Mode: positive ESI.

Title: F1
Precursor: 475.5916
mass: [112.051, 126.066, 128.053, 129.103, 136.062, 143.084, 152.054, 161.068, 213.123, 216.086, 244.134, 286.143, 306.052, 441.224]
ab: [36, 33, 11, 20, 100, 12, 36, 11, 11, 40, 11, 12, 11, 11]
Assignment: By mass alone: 143.084 C11H11+. RT 2.9 min.

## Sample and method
Species: Homo sapiens
Instrument: maXis
Study design: Sputum from cystic fibrosis patients was cultured at different pH values (5 to 8.5) to see how pH changes the sputum metabolome. Each patient sample is compared across the pH series, with uncultured sputum and a control series (Con) also included.
Material: cystic fibrosis sputum
Treatment: culture in medium at set pH
Clinical group: cystic fibrosis
Dose: pH 6
Study: WinCF pH Experiment Dec 2015
Accession: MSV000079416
